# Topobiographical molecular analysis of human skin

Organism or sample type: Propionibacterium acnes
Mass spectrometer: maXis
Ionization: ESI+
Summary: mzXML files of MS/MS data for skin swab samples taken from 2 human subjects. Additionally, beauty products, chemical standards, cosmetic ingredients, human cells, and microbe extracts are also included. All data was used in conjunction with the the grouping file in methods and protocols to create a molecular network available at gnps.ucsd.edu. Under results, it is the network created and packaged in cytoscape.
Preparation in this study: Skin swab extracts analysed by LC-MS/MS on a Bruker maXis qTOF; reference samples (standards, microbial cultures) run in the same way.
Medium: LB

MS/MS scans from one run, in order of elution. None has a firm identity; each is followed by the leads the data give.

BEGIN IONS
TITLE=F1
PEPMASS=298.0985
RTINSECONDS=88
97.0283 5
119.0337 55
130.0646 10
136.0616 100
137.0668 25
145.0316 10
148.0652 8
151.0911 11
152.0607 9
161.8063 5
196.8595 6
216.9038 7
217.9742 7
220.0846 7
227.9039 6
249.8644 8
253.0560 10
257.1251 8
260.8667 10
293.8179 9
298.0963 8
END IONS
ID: Tentatively 5'-methylthioadenosine, CSCC1OC(n2cnc3c(N)ncnc32)C(O)C1O (C11H15N5O3S, [M+H]+). Estimated probability 0.67.
Peak assignments: m/z 97.0283 C5H5O2+; m/z 119.0337 C5H3N4+; m/z 130.0646 C9H8N+; m/z 136.0616 C5H6N5+; m/z 145.0316 C6H9O2S+; m/z 298.0963 precursor
Possible structures for C11H15N5O3S [M+H]+ (probability): 5'-methylthioadenosine, CSCC1OC(n2cnc3c(N)ncnc32)C(O)C1O 0.67; something else 0.33

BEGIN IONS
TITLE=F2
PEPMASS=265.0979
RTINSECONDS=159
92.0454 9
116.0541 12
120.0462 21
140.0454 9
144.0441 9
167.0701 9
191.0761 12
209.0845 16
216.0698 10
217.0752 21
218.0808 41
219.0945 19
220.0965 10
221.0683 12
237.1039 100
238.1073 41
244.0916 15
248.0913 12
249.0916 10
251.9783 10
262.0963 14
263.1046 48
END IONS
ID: Tentative composition C16H13N2O2+.

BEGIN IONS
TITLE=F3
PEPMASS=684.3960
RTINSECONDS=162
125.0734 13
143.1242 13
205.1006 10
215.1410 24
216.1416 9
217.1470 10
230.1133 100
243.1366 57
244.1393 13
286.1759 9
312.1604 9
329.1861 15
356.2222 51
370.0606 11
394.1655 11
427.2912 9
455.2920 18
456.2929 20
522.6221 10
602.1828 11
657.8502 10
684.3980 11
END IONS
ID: C31H54N7O10+; most likely C31H53N7O10 as [M+H]+. No structure assigned. This scan alone may not settle the call. Estimated probability 0.75.
Peak assignments: m/z 205.1006 C16H13+; m/z 215.1410 C15H19O+

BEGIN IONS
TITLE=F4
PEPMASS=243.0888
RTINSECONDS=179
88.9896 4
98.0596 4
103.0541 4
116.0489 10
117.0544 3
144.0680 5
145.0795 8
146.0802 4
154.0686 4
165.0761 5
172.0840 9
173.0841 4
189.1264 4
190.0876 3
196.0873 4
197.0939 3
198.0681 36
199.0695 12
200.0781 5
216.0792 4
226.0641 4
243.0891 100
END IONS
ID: Tentative composition C12H11N4O2+.

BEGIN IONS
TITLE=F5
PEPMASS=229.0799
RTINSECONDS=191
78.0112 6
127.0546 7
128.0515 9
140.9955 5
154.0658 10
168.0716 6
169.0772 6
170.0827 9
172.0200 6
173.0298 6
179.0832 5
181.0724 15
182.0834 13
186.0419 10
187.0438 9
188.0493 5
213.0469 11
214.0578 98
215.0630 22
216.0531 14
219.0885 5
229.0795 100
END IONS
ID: C13H13N2S+; most likely C13H12N2S as [M+H]+. No structure assigned.

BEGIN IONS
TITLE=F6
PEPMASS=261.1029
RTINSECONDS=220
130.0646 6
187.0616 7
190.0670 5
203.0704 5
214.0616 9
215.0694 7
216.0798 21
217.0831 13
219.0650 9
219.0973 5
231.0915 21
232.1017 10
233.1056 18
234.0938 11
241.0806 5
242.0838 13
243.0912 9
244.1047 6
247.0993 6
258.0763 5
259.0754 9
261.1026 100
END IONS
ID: Tentative composition C17H13N2O+. Estimated probability 0.57.
Peak assignments: m/z 130.0646 C9H8N+; m/z 216.0798 C16H10N+ (CH3NO lost); m/z 231.0915 C16H11N2+ (CH2O lost); m/z 233.1056 C16H13N2+ (CO lost); m/z 243.0912 C17H11N2+ (H2O lost); m/z 261.1026 precursor

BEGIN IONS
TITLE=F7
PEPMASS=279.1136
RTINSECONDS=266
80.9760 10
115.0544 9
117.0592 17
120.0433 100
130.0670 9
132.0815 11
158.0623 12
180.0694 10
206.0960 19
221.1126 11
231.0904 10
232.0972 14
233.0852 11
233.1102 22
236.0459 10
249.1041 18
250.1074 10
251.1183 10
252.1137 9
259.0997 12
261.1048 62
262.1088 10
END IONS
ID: Tentative composition C17H15N2O2+.

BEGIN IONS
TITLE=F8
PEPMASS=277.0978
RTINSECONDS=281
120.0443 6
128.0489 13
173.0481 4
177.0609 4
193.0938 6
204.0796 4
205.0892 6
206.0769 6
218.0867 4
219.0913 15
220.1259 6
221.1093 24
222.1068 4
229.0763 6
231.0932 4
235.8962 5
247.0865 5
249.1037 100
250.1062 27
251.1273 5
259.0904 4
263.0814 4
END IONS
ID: Tentative composition C17H13N2O2+. Estimated probability 0.54.
Peak assignments: m/z 120.0443 C7H6NO+; m/z 128.0489 C9H6N+; m/z 204.0796 C15H10N+ (C2H3NO2 lost); m/z 219.0913 C15H11N2+ (C2H2O2 lost); m/z 229.0763 C16H9N2+ (CH4O2 lost); m/z 247.0865 C16H11N2O+ (CH2O lost); m/z 249.1037 C16H13N2O+ (CO lost); m/z 263.0814 C16H11N2O2+ (CH2 lost)

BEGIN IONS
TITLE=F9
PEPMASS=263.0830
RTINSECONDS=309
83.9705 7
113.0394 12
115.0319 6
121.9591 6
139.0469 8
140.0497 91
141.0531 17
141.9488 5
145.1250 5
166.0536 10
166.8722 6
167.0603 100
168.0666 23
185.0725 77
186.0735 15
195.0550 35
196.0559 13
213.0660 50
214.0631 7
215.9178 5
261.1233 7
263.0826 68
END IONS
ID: Tentatively furan-2-yl(9H-pyrido[3,4-b]indol-1-yl)methanone, O=C(c1ccco1)c1nccc2c1[nH]c1ccccc12 (C16H10N2O2, [M+H]+). Estimated probability 0.62.
Peak assignments: m/z 113.0394 C9H5+; m/z 140.0497 C10H6N+; m/z 167.0603 C11H7N2+ (C5H4O2 lost); m/z 195.0550 C12H7N2O+ (C4H4O lost); m/z 213.0660 C12H9N2O2+ (C4H2 lost); m/z 263.0826 precursor
Possible structures for C16H10N2O2 [M+H]+ (probability): furan-2-yl(9H-pyrido[3,4-b]indol-1-yl)methanone, O=C(c1ccco1)c1nccc2c1[nH]c1ccccc12 0.62; furan-2-yl(pyrrolo[1,2-a]quinoxalin-4-yl)methanone, O=C(c1ccco1)c1nc2ccccc2n2cccc12 0.03; something else 0.35

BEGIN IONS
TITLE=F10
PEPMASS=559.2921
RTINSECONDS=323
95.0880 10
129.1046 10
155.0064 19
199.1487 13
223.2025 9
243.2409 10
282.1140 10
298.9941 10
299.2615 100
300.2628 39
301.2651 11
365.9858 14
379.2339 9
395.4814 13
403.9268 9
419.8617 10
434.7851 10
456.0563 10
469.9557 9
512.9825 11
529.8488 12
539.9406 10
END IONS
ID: Tentative composition C24H48O12P+. This ion alone may not settle the call. Some main peaks are unassigned, so the spectrum may be mixed.

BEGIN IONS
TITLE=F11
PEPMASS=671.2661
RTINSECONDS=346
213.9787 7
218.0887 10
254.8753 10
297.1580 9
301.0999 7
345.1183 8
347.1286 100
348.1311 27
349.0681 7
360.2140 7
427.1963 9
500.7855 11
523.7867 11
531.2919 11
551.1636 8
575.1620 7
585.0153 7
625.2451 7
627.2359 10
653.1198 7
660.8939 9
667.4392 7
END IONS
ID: Tentative composition C40H40NaO8+. This ion alone may not settle the call. Estimated probability 0.51.
Peak assignments: m/z 347.1286 C22H19O4+; m/z 427.1963 C30H28NaO+; m/z 531.2919 C37H39O3+; m/z 625.2451 C39H38NaO6+ (CH2O2 lost)

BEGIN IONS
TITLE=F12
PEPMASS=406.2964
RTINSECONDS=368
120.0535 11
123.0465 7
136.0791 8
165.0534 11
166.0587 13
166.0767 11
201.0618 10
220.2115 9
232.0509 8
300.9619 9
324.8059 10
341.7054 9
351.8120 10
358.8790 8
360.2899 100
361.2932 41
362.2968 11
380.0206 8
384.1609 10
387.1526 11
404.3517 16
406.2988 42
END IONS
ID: Tentative composition C24H40NO4+. Estimated probability 0.57.
Peak assignments: m/z 165.0534 C9H9O3+; m/z 360.2899 C23H38NO2+ (CH2O2 lost)

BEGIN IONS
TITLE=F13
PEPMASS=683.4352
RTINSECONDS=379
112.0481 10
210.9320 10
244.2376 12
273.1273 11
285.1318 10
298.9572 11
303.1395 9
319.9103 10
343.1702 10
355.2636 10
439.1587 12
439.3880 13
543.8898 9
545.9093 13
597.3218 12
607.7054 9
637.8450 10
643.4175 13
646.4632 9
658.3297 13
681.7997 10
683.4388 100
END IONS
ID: Tentative composition C35H64NaO11+. This ion alone may not settle the call.
